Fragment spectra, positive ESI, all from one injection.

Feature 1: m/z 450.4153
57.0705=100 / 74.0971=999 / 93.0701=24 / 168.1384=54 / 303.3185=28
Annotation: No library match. Formula: undetermined. By mass alone: 168.1384 C10H18NO+, 74.0971 C4H12N+, 57.0705 C4H9+. It comes off at 662 s.

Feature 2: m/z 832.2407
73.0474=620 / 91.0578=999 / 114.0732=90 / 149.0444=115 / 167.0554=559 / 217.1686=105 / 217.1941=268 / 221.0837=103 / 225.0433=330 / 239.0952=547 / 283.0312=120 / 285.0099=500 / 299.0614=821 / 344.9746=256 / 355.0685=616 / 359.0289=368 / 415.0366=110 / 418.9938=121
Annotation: Likely siloxane background ion. (p = 0.95). It comes off at 832 s.

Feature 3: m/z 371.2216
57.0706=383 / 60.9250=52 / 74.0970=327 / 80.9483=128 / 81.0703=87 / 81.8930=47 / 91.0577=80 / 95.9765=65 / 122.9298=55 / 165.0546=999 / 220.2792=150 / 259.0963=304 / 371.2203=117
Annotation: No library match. Formula: undetermined. By mass alone: 81.0703 C6H9+, 74.0970 C4H12N+. It comes off at 614 s.

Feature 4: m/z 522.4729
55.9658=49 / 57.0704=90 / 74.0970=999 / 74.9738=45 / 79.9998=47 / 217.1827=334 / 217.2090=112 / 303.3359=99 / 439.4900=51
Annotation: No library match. Formula: undetermined. By mass alone: 74.0970 C4H12N+, 57.0704 C4H9+. It comes off at 670 s.

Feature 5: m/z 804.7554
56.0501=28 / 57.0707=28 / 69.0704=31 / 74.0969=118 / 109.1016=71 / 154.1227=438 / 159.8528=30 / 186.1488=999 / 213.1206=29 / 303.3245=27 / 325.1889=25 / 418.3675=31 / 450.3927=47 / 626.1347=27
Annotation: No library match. Formula: undetermined. By mass alone: 154.1227 C9H16NO+, 109.1016 C8H13+, 74.0969 C4H12N+. It comes off at 722 s.

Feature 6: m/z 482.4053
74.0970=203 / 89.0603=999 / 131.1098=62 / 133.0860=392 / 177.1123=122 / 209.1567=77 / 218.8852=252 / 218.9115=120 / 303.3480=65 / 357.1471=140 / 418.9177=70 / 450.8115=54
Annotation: Composition C25H56NO7+; not identified further. A better scan would help confirm this. (p = 0.96). It comes off at 699 s.

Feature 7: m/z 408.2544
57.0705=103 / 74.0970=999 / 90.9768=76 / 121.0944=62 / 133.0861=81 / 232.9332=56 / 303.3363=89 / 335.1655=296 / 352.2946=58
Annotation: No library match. Formula candidates: C26H34NO3+ (score 0.29, explains 62%). By mass alone: 133.0861 C6H13O3+, 74.0970 C4H12N+, 57.0705 C4H9+. It comes off at 734 s.

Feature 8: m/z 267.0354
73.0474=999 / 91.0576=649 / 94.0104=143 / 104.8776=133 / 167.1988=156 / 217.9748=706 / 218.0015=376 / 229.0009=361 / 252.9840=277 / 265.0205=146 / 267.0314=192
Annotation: Reads as iron adduct ion (FeC8H19O4S+). A better scan would help confirm this. (p = 0.83). It comes off at 895 s.

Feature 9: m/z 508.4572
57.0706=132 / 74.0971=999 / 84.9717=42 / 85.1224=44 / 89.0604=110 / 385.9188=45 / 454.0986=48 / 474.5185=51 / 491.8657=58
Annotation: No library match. Formula: undetermined. By mass alone: 89.0604 C4H9O2+, 74.0971 C4H12N+. It comes off at 680 s.

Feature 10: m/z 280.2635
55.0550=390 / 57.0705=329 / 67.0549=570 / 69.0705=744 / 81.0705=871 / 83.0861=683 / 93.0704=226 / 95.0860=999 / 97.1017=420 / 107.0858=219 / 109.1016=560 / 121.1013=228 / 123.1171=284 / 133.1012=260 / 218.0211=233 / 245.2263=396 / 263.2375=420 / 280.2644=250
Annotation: Tentatively the lipid FA 18:2 amide (C18H33NO, [M+H]+). (p = 0.66). It comes off at 638 s.
Annotated peaks: m/z 55.0550 C4H7+ | m/z 57.0705 C4H9+ | m/z 67.0549 C5H7+ | m/z 69.0705 C5H9+ | m/z 81.0705 C6H9+ | m/z 83.0861 C6H11+ | m/z 93.0704 C7H9+ | m/z 95.0860 C7H11+ | m/z 97.1017 C7H13+ | m/z 107.0858 C8H11+ | m/z 109.1016 C8H13+ | m/z 121.1013 C9H13+ | m/z 123.1171 C9H15+ | m/z 133.1012 C10H13+ | m/z 245.2263 C18H29+ (loss of H2O + NH3) | m/z 263.2375 C18H31O+ (loss of NH3) | m/z 280.2644 precursor

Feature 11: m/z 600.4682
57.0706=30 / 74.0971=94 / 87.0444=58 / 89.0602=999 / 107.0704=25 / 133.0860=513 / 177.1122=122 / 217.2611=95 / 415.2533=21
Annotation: [M+NH4]+ of C30H62O10; probably Polidocanol, CCCCCCCCCCCCOCCOCCOCCOCCOCCOCCOCCOCCOCCO or a near isomer. (p = 0.88). It comes off at 620 s.
Annotated peaks: m/z 87.0444 C4H7O2+ | m/z 89.0602 C4H9O2+ | m/z 133.0860 C6H13O3+ | m/z 177.1122 C8H17O4+
Chance of each structure for C30H62O10 [M+NH4]+: 0.88 Polidocanol, CCCCCCCCCCCCOCCOCCOCCOCCOCCOCCOCCOCCOCCO | 0.12 none of these

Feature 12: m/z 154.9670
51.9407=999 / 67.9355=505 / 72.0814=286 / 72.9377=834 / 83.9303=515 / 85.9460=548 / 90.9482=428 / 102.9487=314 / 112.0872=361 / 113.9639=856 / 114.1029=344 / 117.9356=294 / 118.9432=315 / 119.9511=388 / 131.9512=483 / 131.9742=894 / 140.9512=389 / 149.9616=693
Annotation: Likely inorganic or metal-containing ion. (p = 0.80). It comes off at 853 s.

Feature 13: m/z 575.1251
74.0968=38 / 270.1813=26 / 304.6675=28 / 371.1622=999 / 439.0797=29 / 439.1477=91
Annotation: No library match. Formula candidates: C20H29N2NaO14P+ (score 0.09, explains 92%). It comes off at 817 s.

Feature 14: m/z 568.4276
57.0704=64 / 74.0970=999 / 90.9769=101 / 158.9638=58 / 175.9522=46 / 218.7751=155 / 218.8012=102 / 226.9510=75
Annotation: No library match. Formula candidates: C36H59NO2P+ (score 0.16, explains 42%). By mass alone: 74.0970 C4H12N+, 57.0704 C4H9+. It comes off at 741 s.

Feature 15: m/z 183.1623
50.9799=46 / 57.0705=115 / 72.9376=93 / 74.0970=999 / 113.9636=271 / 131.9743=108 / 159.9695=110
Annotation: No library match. Formula: undetermined. By mass alone: 74.0970 C4H12N+. It comes off at 727 s.

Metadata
Source given for the study: environmental samples
Acquired on: Q Exactive
Preparation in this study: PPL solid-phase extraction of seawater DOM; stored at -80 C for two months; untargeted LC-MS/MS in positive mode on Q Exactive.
Setting: CTD cast seawater
Method: LC-MS/MS positive mode, Q Exactive
Material: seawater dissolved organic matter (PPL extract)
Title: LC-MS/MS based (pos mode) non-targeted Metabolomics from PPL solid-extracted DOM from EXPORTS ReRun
Keywords: dom, EXPORTS, Marine Metabolomics
MassIVE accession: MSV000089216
